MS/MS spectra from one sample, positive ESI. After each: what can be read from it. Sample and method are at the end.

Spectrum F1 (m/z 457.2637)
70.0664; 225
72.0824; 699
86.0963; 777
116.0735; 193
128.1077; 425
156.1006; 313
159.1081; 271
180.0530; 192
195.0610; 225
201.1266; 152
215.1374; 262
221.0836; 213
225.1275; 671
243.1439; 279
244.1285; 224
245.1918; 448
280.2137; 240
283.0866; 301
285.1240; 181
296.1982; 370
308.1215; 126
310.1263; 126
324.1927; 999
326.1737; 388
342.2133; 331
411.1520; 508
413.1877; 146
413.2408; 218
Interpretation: Tentative composition C21H37N4O7+. Confidence 0.57. Retention 13.6 min.
Peaks: 86.0963: C5H12N+; 128.1077: C7H14NO+; 180.0530: C8H8N2O3+•; 195.0610: C5H11N2O6+; 201.1266: C14H17O+; 225.1275: C16H17O+; 243.1439: C10H19N4O3+; 244.1285: C10H18N3O4+; 245.1918: C17H25O+; 280.2137: C13H30NO5+; 296.1982: C15H26N3O3+; 310.1263: C13H18N4O5+•; 324.1927: C16H26N3O4+; 413.2408: C19H33N4O6+ loss of C2H4O

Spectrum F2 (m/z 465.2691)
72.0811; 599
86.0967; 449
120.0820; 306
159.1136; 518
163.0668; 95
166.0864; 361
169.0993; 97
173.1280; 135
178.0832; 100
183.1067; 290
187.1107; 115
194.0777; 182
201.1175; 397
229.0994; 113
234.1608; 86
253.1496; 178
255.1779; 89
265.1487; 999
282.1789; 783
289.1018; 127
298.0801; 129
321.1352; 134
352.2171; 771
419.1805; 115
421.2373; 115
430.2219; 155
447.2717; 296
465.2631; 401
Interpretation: Tentative composition C23H37N4O6+. Confidence 0.59. Retention 13.6 min.
Peaks: 72.0811: C4H10N+; 86.0967: C5H12N+; 120.0820: C8H10N+; 159.1136: C7H15N2O2+; 166.0864: C9H12NO2+; 173.1280: C8H17N2O2+; 178.0832: C5H12N3O4+; 194.0777: C5H12N3O5+; 234.1608: C13H20N3O+; 253.1496: C8H21N4O5+; 321.1352: C17H21O6+; 352.2171: C22H28N2O2+•

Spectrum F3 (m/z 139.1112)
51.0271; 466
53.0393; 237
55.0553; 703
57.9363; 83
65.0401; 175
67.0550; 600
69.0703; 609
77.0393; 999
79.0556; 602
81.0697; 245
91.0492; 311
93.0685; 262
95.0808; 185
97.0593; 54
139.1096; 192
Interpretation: Ion C9H15O+, likely [M+H]+ of C9H14O; structure open. Confidence 0.70. Retention 13.6 min.
Peaks: 53.0393: C4H5+ loss of C5H10O; 55.0553: C4H7+ loss of C5H8O; 67.0550: C5H7+ loss of C4H8O; 69.0703: C5H9+ loss of C4H6O; 77.0393: C6H5+ loss of C3H10O; 81.0697: C6H9+ loss of C3H6O
Ranked candidates for C9H14O [M+H]+: 0.35 Trans,cis-2,6-Nonadienal, CCC=CCCC=CC=O; 0.03 2-prop-2-enylcyclohexan-1-one, C=CCC1CCCCC1=O; 0.62 something else

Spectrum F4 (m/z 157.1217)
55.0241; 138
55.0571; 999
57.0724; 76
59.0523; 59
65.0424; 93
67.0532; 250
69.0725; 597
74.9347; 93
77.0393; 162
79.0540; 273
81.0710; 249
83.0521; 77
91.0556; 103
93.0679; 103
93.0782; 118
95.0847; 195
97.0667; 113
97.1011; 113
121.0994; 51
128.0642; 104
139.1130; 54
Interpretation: Ion C9H17O2+, likely [M+H]+ of C9H16O2; structure open. Some main peaks are unassigned, so the spectrum may be mixed. Retention 13.6 min.

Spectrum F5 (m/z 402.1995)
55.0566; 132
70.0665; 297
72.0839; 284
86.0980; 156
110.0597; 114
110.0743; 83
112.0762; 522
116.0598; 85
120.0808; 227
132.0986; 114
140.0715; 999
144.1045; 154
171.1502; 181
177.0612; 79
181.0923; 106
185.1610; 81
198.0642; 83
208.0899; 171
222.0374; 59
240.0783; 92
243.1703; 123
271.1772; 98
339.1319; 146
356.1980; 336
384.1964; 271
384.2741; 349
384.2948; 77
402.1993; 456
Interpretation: Small ions: 171.1502 C9H19N2O+, 140.0715 C7H10NO2+, 120.0808 C8H10N+, 112.0762 C6H10NO+. Often a marker: 120.0808 (phenylalanine immonium); isomers are possible. No confident formula. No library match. Retention 13.6 min.

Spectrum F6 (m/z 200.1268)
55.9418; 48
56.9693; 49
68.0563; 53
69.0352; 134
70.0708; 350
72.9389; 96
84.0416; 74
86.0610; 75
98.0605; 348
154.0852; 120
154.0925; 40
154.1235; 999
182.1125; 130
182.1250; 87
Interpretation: Ion C10H18NO3+, likely [M+H]+ of C10H17NO3; structure open. Confidence 0.80. Retention 13.6 min.
Peaks: 86.0610: C4H8NO+; 98.0605: C5H8NO+; 154.1235: C9H16NO+ loss of CH2O2

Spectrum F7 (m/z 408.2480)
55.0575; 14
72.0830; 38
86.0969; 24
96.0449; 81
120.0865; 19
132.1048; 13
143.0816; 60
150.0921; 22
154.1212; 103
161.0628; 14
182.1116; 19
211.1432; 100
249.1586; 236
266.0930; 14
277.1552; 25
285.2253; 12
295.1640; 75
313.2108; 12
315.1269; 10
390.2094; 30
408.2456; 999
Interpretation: Small ions: 150.0921 C9H12NO+, 96.0449 C5H6NO+, 86.0969 C5H12N+. No confident formula. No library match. Retention 13.6 min.

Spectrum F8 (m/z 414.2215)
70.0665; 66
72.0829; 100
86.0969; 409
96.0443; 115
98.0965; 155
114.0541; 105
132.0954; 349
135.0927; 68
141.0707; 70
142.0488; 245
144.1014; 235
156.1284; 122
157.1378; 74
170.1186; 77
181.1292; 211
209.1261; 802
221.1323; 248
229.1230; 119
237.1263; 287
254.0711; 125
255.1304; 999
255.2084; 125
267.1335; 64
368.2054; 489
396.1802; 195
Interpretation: Small ions: 170.1186 C9H16NO2+, 141.0707 C11H9+, 98.0965 C6H12N+, 86.0969 C5H12N+. Often a marker: 86.0969 (leucine or isoleucine immonium); isomers are possible. No confident formula. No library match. Retention 13.6 min.

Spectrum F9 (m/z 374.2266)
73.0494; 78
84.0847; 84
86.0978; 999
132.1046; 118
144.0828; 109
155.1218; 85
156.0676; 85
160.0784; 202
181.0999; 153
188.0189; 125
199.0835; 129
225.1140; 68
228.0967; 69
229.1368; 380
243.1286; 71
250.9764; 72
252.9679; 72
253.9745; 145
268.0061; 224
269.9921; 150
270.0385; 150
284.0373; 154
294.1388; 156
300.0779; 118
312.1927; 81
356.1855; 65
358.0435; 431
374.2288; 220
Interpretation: Tentative composition C17H32N3O6+. This ion alone may not settle the call. Retention 13.6 min.

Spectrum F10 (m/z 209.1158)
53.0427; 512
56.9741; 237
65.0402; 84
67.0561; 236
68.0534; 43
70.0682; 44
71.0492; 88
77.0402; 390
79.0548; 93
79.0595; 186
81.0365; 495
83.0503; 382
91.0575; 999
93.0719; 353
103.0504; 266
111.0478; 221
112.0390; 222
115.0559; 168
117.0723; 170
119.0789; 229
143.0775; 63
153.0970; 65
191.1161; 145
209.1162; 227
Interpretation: Ion C12H17O3+, likely [M+H]+ of C12H16O3; structure open. Some main peaks are unassigned, so the spectrum may be mixed. Retention 13.7 min.

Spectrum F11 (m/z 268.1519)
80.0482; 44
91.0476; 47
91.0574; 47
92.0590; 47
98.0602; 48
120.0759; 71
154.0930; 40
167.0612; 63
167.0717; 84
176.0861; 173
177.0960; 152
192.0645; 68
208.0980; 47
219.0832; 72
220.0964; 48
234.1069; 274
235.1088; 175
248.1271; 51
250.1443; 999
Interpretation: Tentative formulas, best first: C14H22NO4+ 0.61. If right, neutral C14H21NO4, [M+H]+. If C14H22NO4+: fragment formulas: 250.1443 C14H20NO3+, 220.0964 C12H14NO3+, 208.0980 C11H14NO3+, 98.0602 C5H8NO+. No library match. Retention 13.7 min.

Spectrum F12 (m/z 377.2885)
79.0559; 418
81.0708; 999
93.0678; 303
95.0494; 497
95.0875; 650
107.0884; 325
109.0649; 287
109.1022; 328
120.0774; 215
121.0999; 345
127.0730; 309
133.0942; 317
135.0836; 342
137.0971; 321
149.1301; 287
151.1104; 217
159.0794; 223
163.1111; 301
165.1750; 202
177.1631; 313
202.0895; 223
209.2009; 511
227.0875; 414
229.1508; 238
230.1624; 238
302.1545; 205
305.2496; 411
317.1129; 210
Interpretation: Tentative composition C20H41O6+. This spectrum alone may not be enough to confirm it. Retention 13.7 min.

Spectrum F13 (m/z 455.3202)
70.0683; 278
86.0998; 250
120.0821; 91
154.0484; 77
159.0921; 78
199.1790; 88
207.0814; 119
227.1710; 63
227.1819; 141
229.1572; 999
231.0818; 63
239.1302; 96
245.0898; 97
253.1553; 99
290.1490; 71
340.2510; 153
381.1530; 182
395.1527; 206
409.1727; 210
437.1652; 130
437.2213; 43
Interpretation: Ion C23H43N4O5+, likely [M+H]+ of C23H42N4O5; structure open. Retention 13.7 min.

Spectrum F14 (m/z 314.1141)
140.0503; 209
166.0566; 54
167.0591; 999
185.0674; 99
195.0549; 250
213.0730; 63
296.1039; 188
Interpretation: The ion is C16H16N3O4+. Retention 13.7 min.

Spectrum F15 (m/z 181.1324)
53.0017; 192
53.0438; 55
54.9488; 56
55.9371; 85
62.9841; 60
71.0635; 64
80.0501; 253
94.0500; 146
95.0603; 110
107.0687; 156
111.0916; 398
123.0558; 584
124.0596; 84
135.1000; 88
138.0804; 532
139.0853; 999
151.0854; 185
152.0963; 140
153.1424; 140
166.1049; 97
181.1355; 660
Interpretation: Mass differences fit C3H6 to 139.0853. Small ions: 111.0916 C6H11N2+, 95.0603 C5H7N2+, 80.0501 C5H6N+. No confident formula. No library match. Retention 13.7 min.

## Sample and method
Source given for the study: vinegar
MS platform: Agilent 5977B,  TripleTOF5600
Sample: material: commercial vinegar
Study: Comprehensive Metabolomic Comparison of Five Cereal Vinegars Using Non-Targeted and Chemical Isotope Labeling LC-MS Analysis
Tags: GC-MS, LC-MS
